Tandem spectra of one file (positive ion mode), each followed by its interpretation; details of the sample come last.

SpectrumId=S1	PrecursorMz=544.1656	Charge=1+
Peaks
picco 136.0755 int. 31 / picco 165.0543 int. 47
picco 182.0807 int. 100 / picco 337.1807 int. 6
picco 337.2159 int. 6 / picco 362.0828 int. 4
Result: Ranked ion formulas (unconfirmed): C27H30NO9S+ (score 0.09, explains 78%). It comes off at 2.3 min.

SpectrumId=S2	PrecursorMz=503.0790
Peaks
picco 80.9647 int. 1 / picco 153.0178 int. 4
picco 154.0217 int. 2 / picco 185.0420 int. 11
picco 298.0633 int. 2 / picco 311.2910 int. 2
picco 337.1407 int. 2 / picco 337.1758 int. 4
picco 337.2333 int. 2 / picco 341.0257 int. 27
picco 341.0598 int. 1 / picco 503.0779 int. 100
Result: Tentatively Myricetin-3-O-galactoside, O=c1c(OC2OC(CO)C(O)C(O)C2O)c(-c2cc(O)c(O)c(O)c2)oc2cc(O)cc(O)c12 or a related isomer (C21H20O13, [M+Na]+). Confidence 0.64. It comes off at 3.4 min.
Peak assignments: m/z 153.0178 C7H5O4+; m/z 185.0420 C6H10NaO5+; m/z 341.0257 C15H10NaO8+; m/z 503.0779 precursor
Ranked candidates for C21H20O13 [M+Na]+: 0.17 Gossypin, O=c1c(O)c(-c2ccc(O)c(O)c2)oc2c(OC3OC(CO)C(O)C(O)C3O)c(O)cc(O)c12; 0.10 Myricetin-3-O-galactoside, O=c1c(OC2OC(CO)C(O)C(O)C2O)c(-c2cc(O)c(O)c(O)c2)oc2cc(O)cc(O)c12; 0.04 Quercetagitrin, O=c1c(O)c(-c2ccc(O)c(O)c2)oc2cc(OC3OC(CO)C(O)C(O)C3O)c(O)c(O)c12; 0.69 something else

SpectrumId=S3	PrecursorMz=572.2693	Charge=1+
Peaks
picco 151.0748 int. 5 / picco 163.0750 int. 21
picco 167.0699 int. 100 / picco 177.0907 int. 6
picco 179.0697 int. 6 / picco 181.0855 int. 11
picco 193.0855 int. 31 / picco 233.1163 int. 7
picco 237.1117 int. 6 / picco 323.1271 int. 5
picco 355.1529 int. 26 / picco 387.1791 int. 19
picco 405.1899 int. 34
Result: Tentatively Ssioriside, COc1cc(CC(CO)C(COC2OCC(O)C(O)C2O)Cc2cc(OC)c(O)c(OC)c2)cc(OC)c1O or a related isomer (C27H38O12, [M+NH4]+). Class: Lignan glycosides. Confidence 0.69. It comes off at 4.6 min.
Peak assignments: m/z 151.0748 C9H11O2+; m/z 163.0750 C10H11O2+; m/z 167.0699 C9H11O3+; m/z 177.0907 C11H13O2+; m/z 179.0697 C10H11O3+; m/z 181.0855 C10H13O3+; m/z 193.0855 C11H13O3+; m/z 233.1163 C14H17O3+; m/z 237.1117 C13H17O4+; m/z 405.1899 C22H29O7+
Ranked candidates for C27H38O12 [M+NH4]+: 0.69 Ssioriside, COc1cc(CC(CO)C(COC2OCC(O)C(O)C2O)Cc2cc(OC)c(O)c(OC)c2)cc(OC)c1O; 0.31 something else

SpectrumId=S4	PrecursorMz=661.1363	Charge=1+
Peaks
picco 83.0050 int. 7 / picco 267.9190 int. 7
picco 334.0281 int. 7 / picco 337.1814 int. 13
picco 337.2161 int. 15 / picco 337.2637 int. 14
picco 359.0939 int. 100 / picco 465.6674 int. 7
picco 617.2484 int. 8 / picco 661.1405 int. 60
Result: The ion is C30H29O17+. A better scan would help confirm this. It comes off at 4.7 min.

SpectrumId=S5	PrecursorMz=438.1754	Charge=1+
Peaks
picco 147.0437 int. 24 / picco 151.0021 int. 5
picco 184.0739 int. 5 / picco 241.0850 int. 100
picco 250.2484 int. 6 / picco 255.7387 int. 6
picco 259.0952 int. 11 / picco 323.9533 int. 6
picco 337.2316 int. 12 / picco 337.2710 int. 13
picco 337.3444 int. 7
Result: Ranked ion formulas (unconfirmed): C19H29NNaO9+ (score 0.09, explains 58%). It comes off at 4.8 min.

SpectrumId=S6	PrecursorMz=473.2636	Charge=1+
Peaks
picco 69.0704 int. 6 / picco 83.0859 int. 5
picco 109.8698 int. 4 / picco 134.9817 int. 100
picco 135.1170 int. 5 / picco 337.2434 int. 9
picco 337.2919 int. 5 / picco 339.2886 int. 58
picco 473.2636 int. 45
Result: Tentatively CCCCCCCCC=CCCCCCCCC(=O)OCC(O)COP(=O)(O)OC or a related isomer (C22H43O7P, [M+Na]+). Class: Glycerophospholipids. Confidence 0.51. It comes off at 7.3 min.
Peak assignments: m/z 69.0704 C5H9+; m/z 83.0859 C6H11+; m/z 134.9817 CH5NaO4P+; m/z 135.1170 C10H15+; m/z 473.2636 precursor
Ranked candidates for C22H43O7P [M+Na]+: 0.39 CCCCCCCCC=CCCCCCCCC(=O)OCC(O)COP(=O)(O)OC; 0.29 CCCCCCCCC=CCCCCCCCC(=O)OC(CO)COP(=O)(O)OC; 0.32 something else

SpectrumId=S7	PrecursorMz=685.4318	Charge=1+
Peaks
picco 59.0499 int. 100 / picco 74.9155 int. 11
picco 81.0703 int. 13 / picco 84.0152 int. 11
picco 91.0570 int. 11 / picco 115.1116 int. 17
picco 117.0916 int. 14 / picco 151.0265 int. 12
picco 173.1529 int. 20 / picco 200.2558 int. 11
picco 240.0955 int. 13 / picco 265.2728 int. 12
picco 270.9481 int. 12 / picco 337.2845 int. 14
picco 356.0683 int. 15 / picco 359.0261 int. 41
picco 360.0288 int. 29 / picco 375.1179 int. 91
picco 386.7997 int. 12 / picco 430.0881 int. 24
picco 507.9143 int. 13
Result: The ion is C42H63NaO4P+. This ion alone may not settle the call. It comes off at 7.8 min.

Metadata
Organism or sample type: Saxifraga stolonifera
Acquired on: Orbitrap Fusion
Material: stem
Setting: botanical garden, adult live plants
Title: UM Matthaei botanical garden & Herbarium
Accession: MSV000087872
